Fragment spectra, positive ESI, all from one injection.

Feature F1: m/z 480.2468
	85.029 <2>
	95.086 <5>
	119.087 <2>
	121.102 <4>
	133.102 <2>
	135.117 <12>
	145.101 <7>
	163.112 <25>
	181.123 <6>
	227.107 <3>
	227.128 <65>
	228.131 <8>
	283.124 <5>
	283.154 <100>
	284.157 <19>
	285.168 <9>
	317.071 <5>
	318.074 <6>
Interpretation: Tentative composition C21H38NO11+. Eluted at 162 s.
Peak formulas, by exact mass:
- m/z 95.086 C7H11+
- m/z 135.117 C10H15+
- m/z 145.101 C11H13+
- m/z 163.112 C11H15O+
- m/z 181.123 C11H17O2+
- m/z 227.128 C12H19O4+
- m/z 283.154 C15H23O5+

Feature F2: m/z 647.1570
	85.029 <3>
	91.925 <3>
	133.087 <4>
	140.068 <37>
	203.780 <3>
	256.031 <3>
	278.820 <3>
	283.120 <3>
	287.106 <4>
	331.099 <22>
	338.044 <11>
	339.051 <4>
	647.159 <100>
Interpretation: Composition C28H32NaO16+; not identified further. Class: Flavonoids. Eluted at 163 s.
Peak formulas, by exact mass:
- m/z 85.029 C4H5O2+
- m/z 287.106 C20H15O2+
- m/z 331.099 C12H20NaO9+
- m/z 339.051 C18H11O7+
- m/z 647.159 C28H32NaO16+ precursor

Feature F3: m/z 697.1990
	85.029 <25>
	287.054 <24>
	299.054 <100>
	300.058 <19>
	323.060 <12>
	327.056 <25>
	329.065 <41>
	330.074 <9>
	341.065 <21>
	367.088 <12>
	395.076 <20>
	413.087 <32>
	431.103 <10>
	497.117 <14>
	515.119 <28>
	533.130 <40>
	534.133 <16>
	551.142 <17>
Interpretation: Tentative composition C31H37O18+. Eluted at 163 s.
Peak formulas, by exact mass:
- m/z 85.029 C4H5O2+
- m/z 287.054 C15H11O6+
- m/z 299.054 C16H11O6+
- m/z 323.060 C11H15O11+
- m/z 327.056 C10H15O12+
- m/z 329.065 C17H13O7+
- m/z 341.065 C18H13O7+
- m/z 367.088 C13H19O12+
- m/z 395.076 C21H15O8+
- m/z 413.087 C21H17O9+
- m/z 431.103 C14H23O15+
- m/z 515.119 C25H23O12+
- m/z 533.130 C25H25O13+
- m/z 551.142 C25H27O14+

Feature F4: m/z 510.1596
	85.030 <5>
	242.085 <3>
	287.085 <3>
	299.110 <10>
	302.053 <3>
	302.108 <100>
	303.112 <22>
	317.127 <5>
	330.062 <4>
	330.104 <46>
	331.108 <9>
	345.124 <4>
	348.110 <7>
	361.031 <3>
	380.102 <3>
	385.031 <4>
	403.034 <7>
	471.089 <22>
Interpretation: Tentative composition C23H28NO12+. This scan alone may not settle the call. Eluted at 164 s.
Peak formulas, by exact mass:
- m/z 302.108 C9H20NO10+
- m/z 330.104 C10H20NO11+
- m/z 348.110 C17H18NO7+

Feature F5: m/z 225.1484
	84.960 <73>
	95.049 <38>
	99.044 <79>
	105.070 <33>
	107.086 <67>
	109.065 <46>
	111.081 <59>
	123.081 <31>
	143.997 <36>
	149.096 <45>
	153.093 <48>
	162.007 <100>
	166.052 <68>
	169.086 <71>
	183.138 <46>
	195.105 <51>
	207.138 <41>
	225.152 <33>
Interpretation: Ion C13H21O3+, likely [M+H]+ of C13H20O3; structure open. Eluted at 164 s.
Peak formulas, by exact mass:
- m/z 95.049 C6H7O+
- m/z 99.044 C5H7O2+
- m/z 105.070 C8H9+
- m/z 107.086 C8H11+
- m/z 109.065 C7H9O+
- m/z 111.081 C7H11O+
- m/z 123.081 C8H11O+
- m/z 149.096 C10H13O+
- m/z 169.086 C9H13O3+
- m/z 183.138 C11H19O2+
- m/z 207.138 C13H19O2+

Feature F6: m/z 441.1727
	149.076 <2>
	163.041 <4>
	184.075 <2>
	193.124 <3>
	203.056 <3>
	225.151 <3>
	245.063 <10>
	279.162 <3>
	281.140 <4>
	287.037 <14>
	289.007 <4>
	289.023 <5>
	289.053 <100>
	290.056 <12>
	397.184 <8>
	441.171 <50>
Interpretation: Tentative composition C19H30NaO10+. Another ion of the same compound would help confirm this. Eluted at 165 s.
Peak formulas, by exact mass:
- m/z 245.063 C8H14NaO7+
- m/z 287.037 C9H12NaO9+
- m/z 289.053 C9H14NaO9+
- m/z 397.184 C18H30NaO8+
- m/z 441.171 C19H30NaO10+ precursor

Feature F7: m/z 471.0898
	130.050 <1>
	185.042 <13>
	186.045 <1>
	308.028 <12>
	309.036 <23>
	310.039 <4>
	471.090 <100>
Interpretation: Likely Kaempferol-3-O-glucoside, O=c1c(OC2OC(CO)C(O)C(O)C2O)c(-c2ccc(O)cc2)oc2cc(O)cc(O)c12 or a close isomer (C21H20O11, [M+Na]+). Class: Flavonoids. Eluted at 165 s.
Candidates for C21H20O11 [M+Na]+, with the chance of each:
- Kaempferol-3-O-glucoside, O=c1c(OC2OC(CO)C(O)C(O)C2O)c(-c2ccc(O)cc2)oc2cc(O)cc(O)c12: 0.82
- kaempferol 3-O-glucofuranoside, O=c1c(OC2OC(C(O)CO)C(O)C2O)c(-c2ccc(O)cc2)oc2cc(O)cc(O)c12: 0.04
- none of these: 0.14
Peak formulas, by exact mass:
- m/z 185.042 C6H10NaO5+
- m/z 308.028 C15H9NaO6+•
- m/z 309.036 C15H10NaO6+
- m/z 471.090 C21H20NaO11+ precursor

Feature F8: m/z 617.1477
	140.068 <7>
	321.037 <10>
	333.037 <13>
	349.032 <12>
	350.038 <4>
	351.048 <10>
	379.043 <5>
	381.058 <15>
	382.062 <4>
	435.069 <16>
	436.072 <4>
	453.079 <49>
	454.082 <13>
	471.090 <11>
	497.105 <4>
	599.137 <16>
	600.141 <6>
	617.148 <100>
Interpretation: Likely 2''-O-rhamnosylisoorietin, CC1OC(OC2C(c3c(O)cc4oc(-c5ccc(O)c(O)c5)cc(=O)c4c3O)OC(CO)C(O)C2O)C(O)C(O)C1O or a close isomer (C27H30O15, [M+Na]+). Eluted at 165 s.
Candidates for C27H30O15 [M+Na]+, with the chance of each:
- 2''-O-rhamnosylisoorietin, CC1OC(OC2C(c3c(O)cc4oc(-c5ccc(O)c(O)c5)cc(=O)c4c3O)OC(CO)C(O)C2O)C(O)C(O)C1O: 0.33
- Orientin 2''-O-rhamnoside, CC1OC(OC2C(c3c(O)cc(O)c4c(=O)cc(-c5ccc(O)c(O)c5)oc34)OC(CO)C(O)C2O)C(O)C(O)C1O: 0.04
- none of these: 0.63
Peak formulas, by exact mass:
- m/z 321.037 C16H10NaO6+
- m/z 333.037 C17H10NaO6+
- m/z 349.032 C17H10NaO7+
- m/z 351.048 C17H12NaO7+
- m/z 379.043 C18H12NaO8+
- m/z 381.058 C18H14NaO8+
- m/z 435.069 C21H16NaO9+
- m/z 453.079 C21H18NaO10+
- m/z 471.090 C21H20NaO11+
- m/z 497.105 C23H22NaO11+
- m/z 599.137 C27H28NaO14+
- m/z 617.148 C27H30NaO15+ precursor

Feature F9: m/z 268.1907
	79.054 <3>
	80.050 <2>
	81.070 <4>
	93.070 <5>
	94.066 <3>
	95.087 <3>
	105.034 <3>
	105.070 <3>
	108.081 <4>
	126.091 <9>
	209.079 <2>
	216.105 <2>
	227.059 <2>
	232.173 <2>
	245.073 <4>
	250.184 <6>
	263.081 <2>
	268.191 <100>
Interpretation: Composition C15H26NO3+; not identified further. Eluted at 166 s.

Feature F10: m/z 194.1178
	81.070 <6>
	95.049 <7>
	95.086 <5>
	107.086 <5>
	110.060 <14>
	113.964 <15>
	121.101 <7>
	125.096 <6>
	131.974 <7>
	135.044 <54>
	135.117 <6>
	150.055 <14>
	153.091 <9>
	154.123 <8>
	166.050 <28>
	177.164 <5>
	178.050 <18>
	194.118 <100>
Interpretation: Tentative composition C11H16NO2+. Eluted at 167 s.
Peak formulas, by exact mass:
- m/z 81.070 C6H9+
- m/z 95.049 C6H7O+
- m/z 95.086 C7H11+
- m/z 107.086 C8H11+
- m/z 110.060 C6H8NO+
- m/z 125.096 C8H13O+
- m/z 135.044 C8H7O2+
- m/z 135.117 C10H15+
- m/z 150.055 C8H8NO2+
- m/z 153.091 C9H13O2+
- m/z 194.118 C11H16NO2+ precursor

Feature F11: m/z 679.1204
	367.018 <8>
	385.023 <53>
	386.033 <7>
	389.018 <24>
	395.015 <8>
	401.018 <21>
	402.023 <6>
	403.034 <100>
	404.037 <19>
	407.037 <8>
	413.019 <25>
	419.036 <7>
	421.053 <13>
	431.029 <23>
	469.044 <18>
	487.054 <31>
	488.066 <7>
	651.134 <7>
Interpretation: Tentative formulas, best first: C35H23N2O13+ (97% of fragment height). Eluted at 167 s.

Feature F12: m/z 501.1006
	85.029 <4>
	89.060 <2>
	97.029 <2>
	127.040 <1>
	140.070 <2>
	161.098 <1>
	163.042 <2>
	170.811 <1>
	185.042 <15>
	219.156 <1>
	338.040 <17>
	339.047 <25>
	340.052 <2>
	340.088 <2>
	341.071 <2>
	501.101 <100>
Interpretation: [M+Na]+ of C22H22O12; a weak lead is Isorhamnetin-3-O-glucoside, COc1cc(-c2oc3cc(O)cc(O)c3c(=O)c2OC2OC(CO)C(O)C(O)C2O)ccc1O or something close to it. Class: Flavonoids. Eluted at 167 s.
Candidates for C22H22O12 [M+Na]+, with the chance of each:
- Isorhamnetin-3-O-glucoside, COc1cc(-c2oc3cc(O)cc(O)c3c(=O)c2OC2OC(CO)C(O)C(O)C2O)ccc1O: 0.62
- Rhamnetin 3-galactoside, COc1cc(O)c2c(=O)c(OC3OC(CO)C(O)C(O)C3O)c(-c3ccc(O)c(O)c3)oc2c1: 0.20
- none of these: 0.18
Peak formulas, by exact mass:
- m/z 85.029 C4H5O2+
- m/z 89.060 C4H9O2+
- m/z 97.029 C5H5O2+
- m/z 185.042 C6H10NaO5+
- m/z 338.040 C16H11NaO7+•
- m/z 339.047 C16H12NaO7+
- m/z 501.101 C22H22NaO12+ precursor

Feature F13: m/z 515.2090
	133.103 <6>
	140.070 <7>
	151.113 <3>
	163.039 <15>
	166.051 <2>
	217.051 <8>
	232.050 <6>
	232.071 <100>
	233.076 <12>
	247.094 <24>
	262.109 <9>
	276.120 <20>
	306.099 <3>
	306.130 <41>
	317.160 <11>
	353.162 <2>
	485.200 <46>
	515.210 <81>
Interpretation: Tentative composition C22H36NaO12+. Another ion of the same compound would help confirm this. Eluted at 168 s.
Peak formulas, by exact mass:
- m/z 163.039 C9H7O3+
- m/z 232.071 C11H13NaO4+•
- m/z 247.094 C12H16NaO4+
- m/z 317.160 C15H25O7+
- m/z 485.200 C21H34NaO11+
- m/z 515.210 C22H36NaO12+ precursor

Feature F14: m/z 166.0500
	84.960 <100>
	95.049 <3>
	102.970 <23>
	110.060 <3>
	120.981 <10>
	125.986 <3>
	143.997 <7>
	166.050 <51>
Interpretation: Reads as calcium adduct ion (CaC2H12N3O3+). Eluted at 168 s.

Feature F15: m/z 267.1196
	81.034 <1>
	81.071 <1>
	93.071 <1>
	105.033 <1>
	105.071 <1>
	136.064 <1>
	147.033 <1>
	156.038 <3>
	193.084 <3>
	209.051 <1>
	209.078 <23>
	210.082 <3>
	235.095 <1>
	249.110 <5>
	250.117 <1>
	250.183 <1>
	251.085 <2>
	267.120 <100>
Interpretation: Tentative composition C12H20NaO5+. Eluted at 169 s.
Peak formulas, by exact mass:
- m/z 105.033 C7H5O+
- m/z 193.084 C9H14NaO3+
- m/z 209.078 C9H14NaO4+
- m/z 235.095 C11H16NaO4+
- m/z 249.110 C12H18NaO4+
- m/z 267.120 C12H20NaO5+ precursor

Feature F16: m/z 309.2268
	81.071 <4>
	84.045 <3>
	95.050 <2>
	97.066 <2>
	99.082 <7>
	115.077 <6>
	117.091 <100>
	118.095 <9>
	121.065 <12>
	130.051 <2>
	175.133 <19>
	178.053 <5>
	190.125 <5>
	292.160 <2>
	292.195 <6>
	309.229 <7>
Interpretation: [M+H]+ of C15H32O6; a weak lead is PPG (5), CC(O)COC(C)COC(C)COC(C)COC(C)CO or something close to it. Class: Organooxygen compounds. Eluted at 169 s.
Candidates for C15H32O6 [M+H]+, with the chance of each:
- PPG (5), CC(O)COC(C)COC(C)COC(C)COC(C)CO: 0.24
- OCCCOCCCOCCCOCCCOCCCO: 0.09
- CC(O)COCC(C)OC(C)COCC(C)OC(C)CO: 0.03
- none of these: 0.64
Peak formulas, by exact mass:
- m/z 81.071 C6H9+
- m/z 117.091 C6H13O2+
- m/z 121.065 C8H9O+
- m/z 175.133 C9H19O3+
- m/z 309.229 C15H33O6+ precursor

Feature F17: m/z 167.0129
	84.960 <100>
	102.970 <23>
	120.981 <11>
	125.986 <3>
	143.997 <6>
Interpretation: Reads as calcium adduct ion (CaC5H7N2O2+). Eluted at 170 s.

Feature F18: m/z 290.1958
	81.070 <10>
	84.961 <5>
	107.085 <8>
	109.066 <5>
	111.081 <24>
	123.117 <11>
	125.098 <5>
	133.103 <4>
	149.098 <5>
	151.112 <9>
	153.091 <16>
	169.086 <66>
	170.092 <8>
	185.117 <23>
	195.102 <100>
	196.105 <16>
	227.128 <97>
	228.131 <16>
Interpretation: Tentative composition C14H28NO5+. Eluted at 170 s.
Peak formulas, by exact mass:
- m/z 81.070 C6H9+
- m/z 107.085 C8H11+
- m/z 111.081 C7H11O+
- m/z 123.117 C9H15+
- m/z 151.112 C10H15O+
- m/z 153.091 C9H13O2+
- m/z 185.117 C10H17O3+
- m/z 195.102 C11H15O3+
- m/z 227.128 C12H19O4+

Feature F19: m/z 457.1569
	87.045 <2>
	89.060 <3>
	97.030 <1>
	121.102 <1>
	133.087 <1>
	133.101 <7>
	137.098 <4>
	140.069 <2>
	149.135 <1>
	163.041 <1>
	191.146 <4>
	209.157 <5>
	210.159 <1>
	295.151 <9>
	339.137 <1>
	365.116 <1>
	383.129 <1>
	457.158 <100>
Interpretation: Tentative composition C21H26N2NaO8+. Another ion of the same compound would help confirm this. Eluted at 171 s.

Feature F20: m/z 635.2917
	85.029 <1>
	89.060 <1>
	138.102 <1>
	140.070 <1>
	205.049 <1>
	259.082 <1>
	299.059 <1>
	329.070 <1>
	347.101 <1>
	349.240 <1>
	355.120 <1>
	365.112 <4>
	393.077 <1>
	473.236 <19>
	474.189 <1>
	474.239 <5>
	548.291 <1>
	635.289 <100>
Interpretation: Ion C27H48NaO15+, likely [M+Na]+ of C27H48O15; structure open. Another ion of the same compound would help confirm this. Eluted at 172 s.
Peak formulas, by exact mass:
- m/z 89.060 C4H9O2+
- m/z 259.082 C11H15O7+
- m/z 299.059 C7H16NaO11+
- m/z 329.070 C8H18NaO12+
- m/z 355.120 C11H24NaO11+
- m/z 473.236 C21H38NaO10+
- m/z 635.289 C27H48NaO15+ precursor

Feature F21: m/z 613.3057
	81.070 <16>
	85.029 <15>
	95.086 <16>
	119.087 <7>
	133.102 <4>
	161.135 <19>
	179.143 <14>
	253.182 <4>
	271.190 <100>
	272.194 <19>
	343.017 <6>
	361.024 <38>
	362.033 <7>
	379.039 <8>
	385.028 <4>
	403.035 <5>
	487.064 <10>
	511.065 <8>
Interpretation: Ion C27H49O15+, likely [M+H]+ of C27H48O15; structure open. Eluted at 173 s.
Peak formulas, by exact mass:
- m/z 81.070 C6H9+
- m/z 85.029 C4H5O2+
- m/z 95.086 C7H11+
- m/z 179.143 C12H19O+
- m/z 271.190 C15H27O4+
- m/z 361.024 C9H13O15+

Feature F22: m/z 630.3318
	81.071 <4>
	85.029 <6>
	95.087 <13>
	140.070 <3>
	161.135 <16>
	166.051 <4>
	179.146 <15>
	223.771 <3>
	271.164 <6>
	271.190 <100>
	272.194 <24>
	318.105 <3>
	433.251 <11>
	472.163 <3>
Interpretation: Tentative composition C27H52NO15+. Another ion of the same compound would help confirm this. Eluted at 173 s.
Peak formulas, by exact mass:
- m/z 85.029 C4H5O2+
- m/z 95.087 C7H11+
- m/z 271.190 C15H27O4+

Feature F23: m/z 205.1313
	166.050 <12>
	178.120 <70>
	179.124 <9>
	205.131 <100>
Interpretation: Tentative composition C10H18N2NaO+. Eluted at 173 s.
Peak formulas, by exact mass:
- m/z 178.120 C9H17NNaO+
- m/z 205.131 C10H18N2NaO+ precursor

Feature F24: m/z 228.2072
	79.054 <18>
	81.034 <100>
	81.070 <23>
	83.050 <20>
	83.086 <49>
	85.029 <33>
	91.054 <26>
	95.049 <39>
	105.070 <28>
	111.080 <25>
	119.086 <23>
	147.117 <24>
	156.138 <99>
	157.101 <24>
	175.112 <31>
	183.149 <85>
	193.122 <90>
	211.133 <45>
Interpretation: Tentative composition C12H26N3O+. This scan alone may not settle the call. Eluted at 173 s.
Peak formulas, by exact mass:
- m/z 79.054 C6H7+
- m/z 81.034 C5H5O+
- m/z 81.070 C6H9+
- m/z 83.050 C5H7O+
- m/z 83.086 C6H11+
- m/z 91.054 C7H7+
- m/z 95.049 C6H7O+
- m/z 105.070 C8H9+
- m/z 111.080 C7H11O+
- m/z 119.086 C9H11+
- m/z 156.138 C9H18NO+
- m/z 183.149 C10H19N2O+

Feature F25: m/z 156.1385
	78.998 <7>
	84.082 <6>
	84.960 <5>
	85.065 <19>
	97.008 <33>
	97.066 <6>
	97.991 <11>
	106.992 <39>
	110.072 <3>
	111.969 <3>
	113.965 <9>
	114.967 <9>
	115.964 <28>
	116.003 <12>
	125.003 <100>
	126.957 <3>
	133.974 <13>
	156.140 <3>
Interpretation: Composition C9H18NO+; not identified further. Possibly formed in the source. Some main peaks are unassigned, so the spectrum may be mixed. Eluted at 173 s.

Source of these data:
Sample origin: Zea mays
Acquired on: Q-Exactive
Preparation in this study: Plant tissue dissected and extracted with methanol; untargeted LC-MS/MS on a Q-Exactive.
Sample: extract: methanol; material: corn plant tissue; treatment: untreated control
Study: Corn-Bacillus Interaction V
